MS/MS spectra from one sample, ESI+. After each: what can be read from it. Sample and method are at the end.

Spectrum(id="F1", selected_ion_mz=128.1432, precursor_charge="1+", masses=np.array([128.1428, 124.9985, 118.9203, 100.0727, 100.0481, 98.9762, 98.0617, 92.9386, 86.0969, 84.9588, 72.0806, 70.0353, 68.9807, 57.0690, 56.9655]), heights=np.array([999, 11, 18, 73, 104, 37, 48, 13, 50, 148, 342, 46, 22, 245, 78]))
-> Likely formula C8H17N ([M+H]+, ion C8H18N+). Observed at 3.3 min.
Peak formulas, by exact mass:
m/z 57.0690 C4H9+ (C4H9N lost)
m/z 72.0806 C4H10N+ (C4H8 lost)
m/z 86.0969 C5H12N+ (C3H6 lost)
m/z 128.1428 precursor

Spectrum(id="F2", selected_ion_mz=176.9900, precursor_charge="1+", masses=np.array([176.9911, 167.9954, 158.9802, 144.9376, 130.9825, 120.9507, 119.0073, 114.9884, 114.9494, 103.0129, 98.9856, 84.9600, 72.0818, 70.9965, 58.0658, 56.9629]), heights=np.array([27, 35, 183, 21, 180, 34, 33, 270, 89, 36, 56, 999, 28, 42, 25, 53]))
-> Reads as inorganic or metal-containing ion. Observed at 3.1 min.

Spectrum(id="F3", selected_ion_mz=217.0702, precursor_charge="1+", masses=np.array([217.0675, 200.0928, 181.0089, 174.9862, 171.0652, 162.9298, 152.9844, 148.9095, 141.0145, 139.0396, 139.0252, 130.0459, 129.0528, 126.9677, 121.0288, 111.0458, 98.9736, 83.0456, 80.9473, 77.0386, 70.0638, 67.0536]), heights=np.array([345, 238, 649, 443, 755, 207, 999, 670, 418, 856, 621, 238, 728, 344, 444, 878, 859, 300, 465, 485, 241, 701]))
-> Losses from the precursor: CH2O2 to 171.0652. Observed at 2.6 min.

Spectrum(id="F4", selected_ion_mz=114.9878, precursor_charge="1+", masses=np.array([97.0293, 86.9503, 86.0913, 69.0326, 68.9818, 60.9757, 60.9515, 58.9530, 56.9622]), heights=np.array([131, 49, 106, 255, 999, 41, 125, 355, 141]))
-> Reads as inorganic or metal-containing ion. Observed at 2.7 min.

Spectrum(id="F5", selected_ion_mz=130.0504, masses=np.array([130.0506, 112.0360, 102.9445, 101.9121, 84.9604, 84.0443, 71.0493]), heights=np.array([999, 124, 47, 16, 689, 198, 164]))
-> Likely formula C5H7NO3 ([M+H]+, ion C5H8NO3+). Observed at 3.0 min.

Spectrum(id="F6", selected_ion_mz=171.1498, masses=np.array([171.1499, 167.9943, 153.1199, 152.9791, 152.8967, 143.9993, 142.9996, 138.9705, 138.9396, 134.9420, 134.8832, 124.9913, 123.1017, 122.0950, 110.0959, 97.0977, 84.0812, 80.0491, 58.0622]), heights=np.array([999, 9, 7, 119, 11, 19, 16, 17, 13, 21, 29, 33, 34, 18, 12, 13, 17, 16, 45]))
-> Not annotated. Observed at 3.1 min.

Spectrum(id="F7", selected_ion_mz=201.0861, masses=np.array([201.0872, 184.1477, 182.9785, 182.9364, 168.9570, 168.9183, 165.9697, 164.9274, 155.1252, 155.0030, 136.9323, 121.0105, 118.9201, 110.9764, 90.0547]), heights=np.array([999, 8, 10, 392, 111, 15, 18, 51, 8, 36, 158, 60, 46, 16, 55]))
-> Best ion formula, uncertain: C8H13N2O4+. A better scan would help confirm this. Observed at 3.1 min.

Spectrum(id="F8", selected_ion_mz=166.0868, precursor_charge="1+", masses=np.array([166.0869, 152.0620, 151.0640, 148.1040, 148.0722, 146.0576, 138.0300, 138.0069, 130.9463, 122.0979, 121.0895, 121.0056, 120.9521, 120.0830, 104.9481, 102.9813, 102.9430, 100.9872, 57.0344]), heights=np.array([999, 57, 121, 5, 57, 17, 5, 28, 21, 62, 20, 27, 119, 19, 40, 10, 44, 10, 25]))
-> Likely formula C9H11NO2 ([M+H]+, ion C9H12NO2+). Observed at 2.7 min.

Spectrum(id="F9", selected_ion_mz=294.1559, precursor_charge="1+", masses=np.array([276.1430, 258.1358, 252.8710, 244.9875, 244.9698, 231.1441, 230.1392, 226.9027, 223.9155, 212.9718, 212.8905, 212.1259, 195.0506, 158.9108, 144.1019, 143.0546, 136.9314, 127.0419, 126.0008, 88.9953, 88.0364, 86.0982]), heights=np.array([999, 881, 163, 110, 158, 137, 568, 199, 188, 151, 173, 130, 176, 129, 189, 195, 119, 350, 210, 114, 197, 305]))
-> Likely formula C12H23NO7 ([M+H]+, ion C12H24NO7+). Observed at 3.2 min.

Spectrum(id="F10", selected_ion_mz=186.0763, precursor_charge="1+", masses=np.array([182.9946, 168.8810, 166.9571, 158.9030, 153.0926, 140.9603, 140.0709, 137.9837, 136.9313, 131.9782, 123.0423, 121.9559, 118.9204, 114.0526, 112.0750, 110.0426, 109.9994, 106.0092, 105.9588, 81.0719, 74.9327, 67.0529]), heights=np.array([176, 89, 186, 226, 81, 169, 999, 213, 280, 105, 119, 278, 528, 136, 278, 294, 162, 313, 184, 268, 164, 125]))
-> Likely formula C8H11NO4 ([M+H]+, ion C8H12NO4+). Much of the strong signal is not assigned to this ion. Observed at 3.3 min.

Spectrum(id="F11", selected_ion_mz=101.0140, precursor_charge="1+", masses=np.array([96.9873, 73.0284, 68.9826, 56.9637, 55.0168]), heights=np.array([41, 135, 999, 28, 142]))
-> Unknown. Observed at 2.9 min.

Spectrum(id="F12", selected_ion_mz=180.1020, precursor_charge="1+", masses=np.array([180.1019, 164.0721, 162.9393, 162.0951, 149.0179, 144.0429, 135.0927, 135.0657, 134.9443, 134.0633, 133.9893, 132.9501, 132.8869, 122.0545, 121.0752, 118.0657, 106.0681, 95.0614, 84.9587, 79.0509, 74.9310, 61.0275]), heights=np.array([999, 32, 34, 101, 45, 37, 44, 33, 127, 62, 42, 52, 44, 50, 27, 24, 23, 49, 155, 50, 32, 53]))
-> Likely formula C10H13NO2 ([M+H]+, ion C10H14NO2+). Observed at 3.3 min.

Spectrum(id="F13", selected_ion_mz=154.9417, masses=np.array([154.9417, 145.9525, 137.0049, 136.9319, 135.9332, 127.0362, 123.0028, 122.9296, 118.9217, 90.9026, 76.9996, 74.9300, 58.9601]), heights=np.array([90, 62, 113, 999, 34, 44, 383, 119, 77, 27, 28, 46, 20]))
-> Reads as inorganic or metal-containing ion. A better scan would help confirm this. Observed at 3.2 min.

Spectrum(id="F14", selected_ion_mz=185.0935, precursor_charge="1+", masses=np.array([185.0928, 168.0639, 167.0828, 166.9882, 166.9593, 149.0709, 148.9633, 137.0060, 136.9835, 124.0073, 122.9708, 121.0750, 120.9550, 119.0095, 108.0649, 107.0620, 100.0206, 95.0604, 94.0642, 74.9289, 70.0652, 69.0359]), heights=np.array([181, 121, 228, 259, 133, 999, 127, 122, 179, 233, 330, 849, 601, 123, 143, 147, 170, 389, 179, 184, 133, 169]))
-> Likely formula C8H12N2O3 ([M+H]+, ion C8H13N2O3+). Much of the strong signal is not assigned to this ion. Observed at 3.2 min.

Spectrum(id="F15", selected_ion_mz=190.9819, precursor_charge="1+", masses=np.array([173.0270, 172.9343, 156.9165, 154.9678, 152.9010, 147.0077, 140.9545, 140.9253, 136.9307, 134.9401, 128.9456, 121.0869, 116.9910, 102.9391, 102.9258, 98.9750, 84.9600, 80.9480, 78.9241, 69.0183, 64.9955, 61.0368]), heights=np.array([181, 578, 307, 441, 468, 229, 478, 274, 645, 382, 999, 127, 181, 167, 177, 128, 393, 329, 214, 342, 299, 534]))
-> No confident match or formula. Observed at 3.1 min.

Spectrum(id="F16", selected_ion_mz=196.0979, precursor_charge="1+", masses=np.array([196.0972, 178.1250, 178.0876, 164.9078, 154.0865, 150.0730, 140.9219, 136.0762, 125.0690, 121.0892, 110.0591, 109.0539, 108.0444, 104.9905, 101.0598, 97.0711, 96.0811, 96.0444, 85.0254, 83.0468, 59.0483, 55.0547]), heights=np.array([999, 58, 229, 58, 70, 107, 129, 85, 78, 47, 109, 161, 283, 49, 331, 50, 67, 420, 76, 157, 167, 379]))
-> Likely formula C10H13NO3 ([M+H]+, ion C10H14NO3+). Observed at 3.1 min.
Peak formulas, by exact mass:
m/z 55.0547 C4H7+
m/z 59.0483 C3H7O+
m/z 96.0444 C5H6NO+
m/z 96.0811 C6H10N+
m/z 101.0598 C5H9O2+ (C5H5NO lost)
m/z 108.0444 C6H6NO+ (C4H8O2 lost)
m/z 110.0591 C6H8NO+ (C4H6O2 lost)
m/z 121.0892 C8H11N+•
m/z 136.0762 C8H10NO+ (C2H4O2 lost)
m/z 154.0865 C8H12NO2+ (C2H2O lost)
m/z 178.0876 C10H12NO2+ (H2O lost)
m/z 196.0972 precursor

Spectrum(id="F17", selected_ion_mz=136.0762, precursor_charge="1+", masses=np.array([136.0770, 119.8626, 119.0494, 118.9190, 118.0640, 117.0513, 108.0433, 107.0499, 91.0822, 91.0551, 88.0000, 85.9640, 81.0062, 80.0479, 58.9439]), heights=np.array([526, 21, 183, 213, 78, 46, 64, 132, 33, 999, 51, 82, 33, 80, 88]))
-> Ion formula C8H10NO+; adduct and structure open. A better scan would help confirm this. Observed at 2.9 min.
Peak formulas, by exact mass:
m/z 91.0551 C7H7+ (CH3NO lost)
m/z 107.0499 C7H7O+ (CH3N lost)
m/z 119.0494 C8H7O+ (NH3 lost)
m/z 136.0770 precursor

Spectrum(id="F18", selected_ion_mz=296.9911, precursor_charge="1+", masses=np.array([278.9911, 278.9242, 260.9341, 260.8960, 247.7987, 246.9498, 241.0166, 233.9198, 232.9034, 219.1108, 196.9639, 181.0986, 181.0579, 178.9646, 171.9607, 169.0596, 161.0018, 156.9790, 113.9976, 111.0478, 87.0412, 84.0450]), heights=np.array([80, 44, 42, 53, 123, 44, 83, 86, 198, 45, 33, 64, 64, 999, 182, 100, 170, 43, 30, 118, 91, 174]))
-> Ranked ion formulas (unconfirmed): C10H8F2KN2O2S+ (43% of fragment height). Observed at 2.8 min.

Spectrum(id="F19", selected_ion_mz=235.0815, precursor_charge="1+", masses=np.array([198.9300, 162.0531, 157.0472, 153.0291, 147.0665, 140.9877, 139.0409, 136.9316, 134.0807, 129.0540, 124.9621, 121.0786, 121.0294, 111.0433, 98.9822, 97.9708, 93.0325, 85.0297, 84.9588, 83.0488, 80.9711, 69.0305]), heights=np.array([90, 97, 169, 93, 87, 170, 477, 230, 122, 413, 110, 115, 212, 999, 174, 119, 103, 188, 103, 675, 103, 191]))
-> Best ion formula, uncertain: C9H15O7+. The call may need more than this one scan. Observed at 3.2 min.

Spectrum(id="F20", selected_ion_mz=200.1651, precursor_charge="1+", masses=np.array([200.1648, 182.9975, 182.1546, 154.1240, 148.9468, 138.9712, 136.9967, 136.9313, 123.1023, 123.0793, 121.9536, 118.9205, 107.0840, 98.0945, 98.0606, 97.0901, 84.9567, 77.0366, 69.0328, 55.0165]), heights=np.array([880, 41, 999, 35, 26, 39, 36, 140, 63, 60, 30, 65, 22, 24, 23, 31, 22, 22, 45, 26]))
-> Likely formula C11H21NO2 ([M+H]+, ion C11H22NO2+). Observed at 3.2 min.
Peak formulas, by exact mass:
m/z 69.0328 C4H5O+
m/z 182.1546 C11H20NO+ (H2O lost)
m/z 200.1648 precursor

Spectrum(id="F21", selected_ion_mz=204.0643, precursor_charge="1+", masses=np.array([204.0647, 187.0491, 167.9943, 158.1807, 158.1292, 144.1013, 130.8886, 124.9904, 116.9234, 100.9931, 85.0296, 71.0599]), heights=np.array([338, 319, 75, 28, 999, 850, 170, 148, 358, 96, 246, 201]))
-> Best ion formula, uncertain: C9H11NNaO3+. This ion alone may not settle the call. Much of the strong signal is not assigned to this ion. Observed at 2.9 min.

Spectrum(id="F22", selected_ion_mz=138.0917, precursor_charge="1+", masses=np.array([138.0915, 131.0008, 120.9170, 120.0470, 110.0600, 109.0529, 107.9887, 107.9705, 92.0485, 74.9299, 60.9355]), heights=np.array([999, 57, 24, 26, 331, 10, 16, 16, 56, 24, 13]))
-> Ranked ion formulas (unconfirmed): C8H12NO+ (43% of fragment height). The first would be C8H11NO as [M+H]+. Assuming C8H12NO+: fragments: 110.0600 C6H8NO+, 92.0485 C6H6N+. Losses from the precursor: C2H4 to 110.0600, C2H6O to 92.0485. Observed at 2.9 min.

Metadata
Organism or sample type: Mus musculus
Instrument: 6545 Q-TOF LC/MS
Extract: chloroform-methanol-water (1:3:1)
Latitude and longitude as deposited: 40.00 N, 83.02 W
Health: ARDS model
Treatment: LPS ARDS plus IL10 engineered EVs
Material: bronchoalveolar lavage fluid
Title: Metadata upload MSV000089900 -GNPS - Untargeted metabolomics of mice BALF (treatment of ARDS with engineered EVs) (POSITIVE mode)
